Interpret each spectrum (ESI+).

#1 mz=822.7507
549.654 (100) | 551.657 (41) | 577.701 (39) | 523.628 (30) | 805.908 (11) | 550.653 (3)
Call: The ion is C51H100NO6+. A better scan would help confirm this. RT = 73.0 min

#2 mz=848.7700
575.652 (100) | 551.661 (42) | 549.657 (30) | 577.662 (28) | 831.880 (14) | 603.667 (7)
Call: Ion C53H102NO6+, likely [M+NH4]+ of C53H98O6; structure open. A better scan would help confirm this. Estimated probability 0.92. RT = 73.0 min.
Peak formulas, by exact mass: 575.652 C41H83+; 577.662 C41H85+

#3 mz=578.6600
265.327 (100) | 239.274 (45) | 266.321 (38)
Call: Best ion formula, uncertain: C40H84N+. RT = 73.0 min

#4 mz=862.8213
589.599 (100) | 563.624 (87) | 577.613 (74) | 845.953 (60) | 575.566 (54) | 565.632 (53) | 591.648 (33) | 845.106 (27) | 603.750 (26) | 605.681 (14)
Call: Best ion formula, uncertain: C55H108NO5+. RT = 73.1 min

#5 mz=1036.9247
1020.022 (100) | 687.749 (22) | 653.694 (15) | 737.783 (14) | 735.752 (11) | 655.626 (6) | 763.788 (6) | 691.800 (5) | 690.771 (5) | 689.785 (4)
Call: Best ion formula, uncertain: C67H122NO6+. Some main peaks are unassigned, so the spectrum may be mixed. RT = 73.1 min

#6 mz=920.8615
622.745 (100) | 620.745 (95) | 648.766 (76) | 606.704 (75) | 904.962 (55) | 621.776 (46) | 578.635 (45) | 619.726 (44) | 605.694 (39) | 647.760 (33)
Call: Best ion formula, uncertain: C58H114NO6+. RT = 73.1 min

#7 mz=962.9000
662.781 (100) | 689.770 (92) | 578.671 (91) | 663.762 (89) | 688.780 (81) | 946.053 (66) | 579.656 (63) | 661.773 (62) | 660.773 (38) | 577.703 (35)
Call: Best ion formula, uncertain: C61H118NO6+. The selected precursor is its M+2 isotope peak. RT = 73.2 min

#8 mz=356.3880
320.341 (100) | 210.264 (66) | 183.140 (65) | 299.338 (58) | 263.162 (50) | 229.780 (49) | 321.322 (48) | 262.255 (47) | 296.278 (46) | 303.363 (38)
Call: Best ion formula, uncertain: C23H50NO+. Some main peaks are unassigned, so the spectrum may be mixed. RT = 73.3 min

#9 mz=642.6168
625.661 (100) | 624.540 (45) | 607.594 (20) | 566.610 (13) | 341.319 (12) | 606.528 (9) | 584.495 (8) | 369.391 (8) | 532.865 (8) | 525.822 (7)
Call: Best ion formula, uncertain: C43H80NO2+. RT = 73.3 min

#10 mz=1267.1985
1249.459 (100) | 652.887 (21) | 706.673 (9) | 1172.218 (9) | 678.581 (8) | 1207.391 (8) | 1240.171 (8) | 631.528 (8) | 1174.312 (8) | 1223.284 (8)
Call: Best ion formula, uncertain: C86H156NO4+. Another ion of the same compound would help confirm this. RT = 73.4 min

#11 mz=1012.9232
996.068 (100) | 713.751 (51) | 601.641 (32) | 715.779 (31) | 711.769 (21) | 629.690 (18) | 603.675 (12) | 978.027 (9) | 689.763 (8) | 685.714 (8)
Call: Best ion formula, uncertain: C65H122NO6+. RT = 73.4 min

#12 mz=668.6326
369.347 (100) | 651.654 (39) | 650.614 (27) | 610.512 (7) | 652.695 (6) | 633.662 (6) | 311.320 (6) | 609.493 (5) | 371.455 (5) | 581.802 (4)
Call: The ion is C45H82NO2+. RT = 73.5 min

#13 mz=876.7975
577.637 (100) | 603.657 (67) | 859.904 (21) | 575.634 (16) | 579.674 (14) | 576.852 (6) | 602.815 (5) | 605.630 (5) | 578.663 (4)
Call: The ion is C55H106NO6+. A better scan would help confirm this. RT = 73.6 min

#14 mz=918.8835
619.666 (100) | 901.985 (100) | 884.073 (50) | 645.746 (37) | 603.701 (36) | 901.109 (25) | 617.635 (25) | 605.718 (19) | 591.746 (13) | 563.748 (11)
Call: Best ion formula, uncertain: C59H116NO5+. A better scan would help confirm this. RT = 73.7 min

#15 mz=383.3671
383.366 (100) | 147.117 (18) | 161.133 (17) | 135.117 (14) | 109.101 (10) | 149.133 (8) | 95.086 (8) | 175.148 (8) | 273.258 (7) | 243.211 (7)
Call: The ion is C28H47+. Likely class: Steroids and steroid derivatives. Estimated probability 1.00. RT = 73.8 min.
Peak formulas, by exact mass: 95.086 C7H11+; 109.101 C8H13+; 135.117 C10H15+; 147.117 C11H15+; 149.133 C11H17+; 161.133 C12H17+; 175.148 C13H19+; 243.211 C18H27+ loss of C10H20; 273.258 C20H33+ loss of C8H14; 383.366 precursor
Ranked candidates: Campesterol, CC(C)C(C)CCC(C)C1CCC2C3CC=C4CC(O)CCC4(C)C3CCC12C as [M+H-H2O]+, p=0.30; 6alpha-hydroxycampestanol, CC(C)C(C)CCC(C)C1CCC2C3CC(O)C4CC(O)CCC4(C)C3CCC12C as [M+H-2H2O]+, p=0.04; none of these, p=0.66

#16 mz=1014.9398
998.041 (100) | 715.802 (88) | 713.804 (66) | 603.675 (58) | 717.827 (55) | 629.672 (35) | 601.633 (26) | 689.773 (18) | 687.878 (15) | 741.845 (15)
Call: Best ion formula, uncertain: C65H124NO6+. RT = 73.9 min

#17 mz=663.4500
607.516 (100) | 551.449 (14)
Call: The ion is C42H64O4P+. A better scan would help confirm this. RT = 74.0 min

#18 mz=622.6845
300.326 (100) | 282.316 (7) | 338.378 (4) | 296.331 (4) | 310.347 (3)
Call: Best ion formula, uncertain: C42H88NO+. Estimated probability 0.67. RT = 74.0 min.
Peak formulas, by exact mass: 282.316 C19H40N+; 300.326 C19H42NO+; 338.378 C23H48N+

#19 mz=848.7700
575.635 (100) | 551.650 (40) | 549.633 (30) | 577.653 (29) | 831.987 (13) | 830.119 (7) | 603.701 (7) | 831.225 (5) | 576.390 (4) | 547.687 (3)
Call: Best ion formula, uncertain: C53H102NO6+. Estimated probability 0.72. RT = 74.1 min.
Peak formulas, by exact mass: 549.633 C39H81+

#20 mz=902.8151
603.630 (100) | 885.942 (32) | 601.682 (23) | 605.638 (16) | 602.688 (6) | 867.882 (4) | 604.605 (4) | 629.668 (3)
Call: The ion is C57H108NO6+. A better scan would help confirm this. Estimated probability 0.98. RT = 74.2 min

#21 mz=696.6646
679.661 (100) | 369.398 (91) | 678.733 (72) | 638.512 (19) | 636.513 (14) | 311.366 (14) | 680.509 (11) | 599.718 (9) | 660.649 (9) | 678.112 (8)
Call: Best ion formula, uncertain: C47H86NO2+. Estimated probability 0.65. RT = 74.2 min.
Peak formulas, by exact mass: 311.366 C22H47+; 660.649 C47H82N+ loss of 2 H2O

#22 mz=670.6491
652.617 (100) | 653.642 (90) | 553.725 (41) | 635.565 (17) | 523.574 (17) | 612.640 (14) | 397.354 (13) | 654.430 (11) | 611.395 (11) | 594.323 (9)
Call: Best ion formula, uncertain: C45H84NO2+. Estimated probability 0.66. RT = 74.3 min.
Peak formulas, by exact mass: 612.640 C43H82N+ loss of C2H2O2
Ranked candidates for C45H80O2 [M+NH4]+: CCCCCCCCCCCCCCCCCC(=O)OC1CCC2(C)C(=CCC3C2CCC2(C)C(C(C)CCCC(C)C)CCC32)C1, p=0.11; none of these, p=0.89

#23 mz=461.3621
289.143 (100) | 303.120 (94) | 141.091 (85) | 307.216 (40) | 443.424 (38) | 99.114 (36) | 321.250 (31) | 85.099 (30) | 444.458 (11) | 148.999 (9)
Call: Best ion formula, uncertain: C29H49O4+. A better scan would help confirm this. Some main peaks are unassigned, so the spectrum may be mixed. RT = 74.5 min

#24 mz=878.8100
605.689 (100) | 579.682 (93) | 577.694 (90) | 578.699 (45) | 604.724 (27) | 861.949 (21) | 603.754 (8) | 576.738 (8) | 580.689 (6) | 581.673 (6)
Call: The ion is C55H108NO6+. A better scan would help confirm this. RT = 74.8 min

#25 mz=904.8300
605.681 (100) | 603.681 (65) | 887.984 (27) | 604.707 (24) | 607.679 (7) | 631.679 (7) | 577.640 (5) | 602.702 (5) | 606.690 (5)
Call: Best ion formula, uncertain: C57H110NO6+. Estimated probability 0.85. RT = 74.9 min.
Peak formulas, by exact mass: 603.681 C43H87+; 606.690 C42H88N+; 607.679 C42H87O+; 631.679 C44H87O+

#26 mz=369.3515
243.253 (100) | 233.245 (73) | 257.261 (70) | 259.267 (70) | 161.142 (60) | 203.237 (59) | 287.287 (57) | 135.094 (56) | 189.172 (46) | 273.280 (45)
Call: The ion is C27H45+. A better scan would help confirm this. Some main peaks are unassigned, so the spectrum may be mixed. RT = 74.9 min

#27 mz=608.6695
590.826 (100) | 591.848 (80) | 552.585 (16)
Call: Best ion formula, uncertain: C41H86NO+. RT = 75.1 min

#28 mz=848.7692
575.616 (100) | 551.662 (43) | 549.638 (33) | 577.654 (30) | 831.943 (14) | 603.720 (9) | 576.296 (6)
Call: Best ion formula, uncertain: C53H102NO6+. Estimated probability 0.74. RT = 75.2 min.
Peak formulas, by exact mass: 549.638 C39H81+; 575.616 C40H79O+

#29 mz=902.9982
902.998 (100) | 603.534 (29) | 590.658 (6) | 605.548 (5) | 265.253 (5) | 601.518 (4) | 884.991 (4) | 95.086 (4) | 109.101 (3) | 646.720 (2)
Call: Losses from the precursor: H2O to 884.991. Fragments with one fitting formula: 109.101 C8H13+, 95.086 C7H11+. No confident formula. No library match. RT = 75.2 min

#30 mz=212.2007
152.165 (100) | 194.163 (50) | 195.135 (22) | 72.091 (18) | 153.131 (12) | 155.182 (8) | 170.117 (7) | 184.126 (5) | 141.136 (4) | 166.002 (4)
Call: Best ion formula, uncertain: C13H26NO+. Some main peaks are unassigned, so the spectrum may be mixed. RT = 75.2 min

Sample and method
Organism or sample type: Mus musculus; MERS coronavirus
Instrument: LTQ Orbitrap Velos
This injection: dose: 5x10^4 pfu; treatment: icMERS-CoV MA1 infection, 5x10^4 pfu; method: lipidomics LC-MS/MS positive mode, LTQ Orbitrap Velos, HSS T3; strain: C57BL/6J-hDPP4; time: day 2; material: lung
Title: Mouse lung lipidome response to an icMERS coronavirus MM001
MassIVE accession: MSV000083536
